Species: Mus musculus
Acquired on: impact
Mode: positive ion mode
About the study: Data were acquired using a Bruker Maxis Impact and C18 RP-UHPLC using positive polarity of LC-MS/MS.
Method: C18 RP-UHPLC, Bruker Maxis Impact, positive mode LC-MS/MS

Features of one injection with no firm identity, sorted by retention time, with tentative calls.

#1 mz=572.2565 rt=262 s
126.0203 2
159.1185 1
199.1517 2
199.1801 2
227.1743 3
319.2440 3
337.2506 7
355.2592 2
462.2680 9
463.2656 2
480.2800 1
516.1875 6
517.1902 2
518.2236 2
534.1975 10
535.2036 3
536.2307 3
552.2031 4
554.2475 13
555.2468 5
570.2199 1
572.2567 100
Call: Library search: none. No formula scored well. Precursor loses H2O to 554.2475, 3 H2O to 518.2236.

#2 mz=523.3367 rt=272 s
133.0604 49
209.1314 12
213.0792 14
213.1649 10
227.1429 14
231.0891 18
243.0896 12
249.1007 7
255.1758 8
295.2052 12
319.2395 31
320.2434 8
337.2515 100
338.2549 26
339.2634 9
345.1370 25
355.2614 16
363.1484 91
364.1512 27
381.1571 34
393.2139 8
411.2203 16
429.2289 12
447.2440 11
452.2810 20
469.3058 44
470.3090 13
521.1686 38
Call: Composition C28H47N2O7+; not identified further.

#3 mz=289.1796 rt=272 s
105.0703 5 C8H9+
111.0449 6 C6H7O2+
123.0818 6
135.0805 13 C9H11O+
145.1000 7
149.0947 7
151.0748 93 C9H11O2+
163.0761 6 C10H11O2+
163.1128 13
165.0893 6
173.0981 9
175.0737 11
175.1136 7
176.0816 16
177.0900 34 C11H13O2+
187.1106 6
188.0812 8
189.0916 17 C12H13O2+
190.0966 9
191.1061 100 C12H15O2+ (C6H10O lost)
192.1096 11
201.0889 6
203.1064 20 C13H15O2+ (C5H10O lost)
205.1222 8 C13H17O2+ (C5H8O lost)
215.1056 13 C14H15O2+ (C4H10O lost)
216.1116 6
256.1460 10 C17H20O2+•
271.1654 8
Call: Ion C18H25O3+, likely [M+H]+ of C18H24O3; structure open. Estimated probability 0.87.

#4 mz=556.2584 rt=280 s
75.0270 8 C3H7S+
92.0516 8
126.0218 10 C2H8NO3S+
139.1137 14
141.0174 8 C6H5O4+
151.0751 72 C9H11O2+
152.0781 8
159.1160 12 C12H15+
191.1056 35 C12H15O2+
197.0823 28
230.1564 100 C12H24NOS+
231.1607 9
242.1576 22 C13H24NOS+
243.1676 8
271.1651 12
289.1782 7
327.1090 17
332.2318 8
355.2619 24 C24H35O2+
356.2652 10
373.2770 9
379.2958 10
380.2260 40 C21H34NO3S+
381.2272 12
457.3261 46
458.3323 9
504.3145 18
505.3188 8
Call: Ion C27H42NO9S+, likely [M+H]+ of C27H41NO9S; structure open. Estimated probability 0.86.
Ranked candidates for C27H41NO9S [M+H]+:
  CSCCNC(=O)C(C)CCCC1(C)CCc2cc(OC3OC(C(=O)O)C(O)C(O)C3O)c(C)c(C)c2O1 (in silico) 17%
  other 83%

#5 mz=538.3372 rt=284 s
81.0703 4
110.0721 5
121.1028 5
133.0998 4
135.1173 7 C10H15+
147.1163 7 C11H15+
148.0067 6
149.1295 4
161.1339 12
175.1458 8
177.1659 4
181.1220 4
195.1371 13 C12H19O2+
201.1656 8
203.1460 4
207.1343 7
209.1459 6
213.1654 4
215.1795 6 C16H23+
221.1539 9 C14H21O2+
247.1675 5
275.1986 10
289.2204 4
301.2173 4
337.2534 4
339.2717 4
357.2779 100 C24H37O2+
358.2815 27
Call: Composition C29H48NO8+; not identified further. Likely class: Steroids and steroid derivatives. This scan alone may not settle the call. Estimated probability 0.98.

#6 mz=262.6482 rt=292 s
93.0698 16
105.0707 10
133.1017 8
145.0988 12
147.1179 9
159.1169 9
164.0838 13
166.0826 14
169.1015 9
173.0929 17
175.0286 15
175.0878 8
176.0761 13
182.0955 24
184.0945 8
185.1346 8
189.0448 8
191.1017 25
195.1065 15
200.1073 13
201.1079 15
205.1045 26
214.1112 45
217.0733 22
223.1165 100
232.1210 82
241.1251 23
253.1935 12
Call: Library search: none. No formula scored well.

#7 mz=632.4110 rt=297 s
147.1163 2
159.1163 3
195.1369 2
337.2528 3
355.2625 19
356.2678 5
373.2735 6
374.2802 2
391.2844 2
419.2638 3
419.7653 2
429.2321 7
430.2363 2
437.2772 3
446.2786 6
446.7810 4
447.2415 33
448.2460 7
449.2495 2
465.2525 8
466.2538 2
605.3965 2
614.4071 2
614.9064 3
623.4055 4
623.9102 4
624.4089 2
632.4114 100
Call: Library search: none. No formula scored well. Low-mass fragments fit 159.1163 C12H15+, 147.1163 C11H15+.

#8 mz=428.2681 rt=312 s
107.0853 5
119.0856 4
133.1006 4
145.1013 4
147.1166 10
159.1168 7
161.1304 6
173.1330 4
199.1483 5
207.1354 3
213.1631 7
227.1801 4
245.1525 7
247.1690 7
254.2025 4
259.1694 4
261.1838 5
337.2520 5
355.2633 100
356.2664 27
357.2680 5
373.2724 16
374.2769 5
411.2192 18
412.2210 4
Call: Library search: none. No formula scored well. Low-mass fragments fit 159.1168 C12H15+, 147.1166 C11H15+.

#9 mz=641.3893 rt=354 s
149.0959 12 C10H13O+
151.0746 100 C9H11O2+
152.0770 11
175.0759 19 C11H11O2+
191.1075 8 C12H15O2+
217.0860 6 C13H13O3+
247.0940 9
291.0821 8
309.1049 4
389.3005 7
390.3076 5
430.3385 4
447.3415 4
467.3164 4
512.3543 6
Call: Ion C34H57O11+, likely [M+H]+ of C34H56O11; structure open. Estimated probability 0.82.

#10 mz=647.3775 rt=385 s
151.0752 8 C9H11O2+
471.3449 100 C28H48NaO4+
472.3494 32
473.3501 6
647.3776 19 C34H56NaO10+ (precursor)
Call: Ion C34H56NaO10+, likely [M+Na]+ of C34H56O10; structure open. Estimated probability 0.87.

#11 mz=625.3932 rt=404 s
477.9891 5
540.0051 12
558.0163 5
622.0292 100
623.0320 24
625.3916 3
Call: Best ion formula, uncertain: C34H57O10+. This spectrum alone may not be enough to confirm it. Some main peaks are unassigned, so the spectrum may be mixed.

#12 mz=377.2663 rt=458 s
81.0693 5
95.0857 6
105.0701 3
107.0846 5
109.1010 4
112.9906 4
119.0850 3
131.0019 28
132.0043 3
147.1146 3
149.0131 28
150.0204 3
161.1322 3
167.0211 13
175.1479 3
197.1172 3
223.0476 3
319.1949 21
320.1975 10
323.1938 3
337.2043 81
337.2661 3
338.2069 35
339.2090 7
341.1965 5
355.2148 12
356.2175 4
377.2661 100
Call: Best ion formula, uncertain: C21H38NaO4+. This ion alone may not settle the call. Some main peaks are unassigned, so the spectrum may be mixed.

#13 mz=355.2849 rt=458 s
67.0552 10
81.0703 55 C6H9+
83.0862 17 C6H11+
91.0541 10 C7H7+
93.0694 31 C7H9+
95.0859 100 C7H11+
97.0647 10 C6H9O+
105.0708 27 C8H9+
107.0854 30 C8H11+
109.1013 71 C8H13+
119.0861 20 C9H11+
121.1004 50 C9H13+
123.1170 44 C9H15+
133.1000 44
135.1155 39
137.1322 17 C10H17+
147.1162 45 C11H15+
149.1309 29
151.1460 17
161.1317 35 C12H17+
163.1483 29 C12H19+
175.1488 28 C13H19+
177.1628 11 C13H21+
189.1650 13
245.2259 69 C18H29+
263.2365 86 C18H31O+ (C3H8O3 lost)
264.2414 12
337.2735 21 C21H37O3+ (H2O lost)
Call: Ion C21H39O4+, likely [M+H]+ of C21H38O4; structure open. Estimated probability 0.95.

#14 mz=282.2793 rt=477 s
69.0711 32
81.0718 28
83.0860 100 C6H11+
93.0708 51 C7H9+
95.0862 72 C7H11+
97.0644 42 C6H9O+
97.1021 74 C7H13+
100.0771 77
107.0861 67 C8H11+
109.1013 51 C8H13+
111.0807 56 C7H11O+
111.1173 26 C8H15+
114.0912 70 C6H12NO+
121.1014 87 C9H13+
123.1156 21
125.0967 50 C8H13O+
128.1085 32
135.1159 81 C10H15+
139.1121 41 C9H15O+
142.1210 30
149.1333 47 C11H17+
153.1302 23
156.1390 26 C9H18NO+
163.1479 27
240.2694 63 C16H34N+ (C2H2O lost)
247.2427 51 C18H31+ (H2O + NH3 lost)
265.2530 43 C18H33O+ (NH3 lost)
282.2793 69 C18H36NO+ (precursor)
Call: Ion C18H36NO+, likely [M+H]+ of C18H35NO; structure open. Likely class: Fatty Acyls. Estimated probability 0.82.

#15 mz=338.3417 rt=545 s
256.2636 100 C16H34NO+ (C6H10 lost)
257.2661 14
338.3422 15 C22H44NO+ (precursor)
Call: Likely N-cyclohexylhexadecanamide, CCCCCCCCCCCCCCCC(=O)NC1CCCCC1 or a close isomer (C22H43NO, [M+H]+). Estimated probability 0.75.
Ranked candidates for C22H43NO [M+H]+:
  N-cyclohexylhexadecanamide, CCCCCCCCCCCCCCCC(=O)NC1CCCCC1 75%
  other 25%

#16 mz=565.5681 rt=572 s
95.0867 4
281.2960 18 C18H37N2+
282.2804 88 C18H36NO+
283.2806 14
299.3043 19 C18H39N2O+
300.3068 6
309.3234 13
310.3100 100 C20H40NO+
311.3116 20
327.3396 15
565.5640 11 C36H73N2O2+ (precursor)
Call: Likely N-[2-(hexadecanoylamino)ethyl]octadecanamide, CCCCCCCCCCCCCCCCCC(=O)NCCNC(=O)CCCCCCCCCCCCCCC or a close isomer (C36H72N2O2, [M+H]+). Estimated probability 0.73.
Ranked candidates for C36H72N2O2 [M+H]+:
  N-[2-(hexadecanoylamino)ethyl]octadecanamide, CCCCCCCCCCCCCCCCCC(=O)NCCNC(=O)CCCCCCCCCCCCCCC 73%
  other 27%

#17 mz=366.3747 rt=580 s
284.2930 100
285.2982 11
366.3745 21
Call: Best ion formula, uncertain: C24H48NO+. This scan alone may not settle the call.

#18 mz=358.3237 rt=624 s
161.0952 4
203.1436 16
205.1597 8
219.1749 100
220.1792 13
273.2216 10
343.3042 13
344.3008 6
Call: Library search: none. Candidate ion formulas, none certain: C22H45ClN+, score 0.08.

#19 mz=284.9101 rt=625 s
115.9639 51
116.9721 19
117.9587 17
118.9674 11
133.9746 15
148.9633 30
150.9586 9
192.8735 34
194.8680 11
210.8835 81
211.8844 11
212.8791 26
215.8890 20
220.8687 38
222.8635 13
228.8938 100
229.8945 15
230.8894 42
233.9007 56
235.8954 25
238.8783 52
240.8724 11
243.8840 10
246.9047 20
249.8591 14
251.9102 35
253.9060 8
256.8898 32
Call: Likely inorganic or metal-containing ion. Estimated probability 0.80.
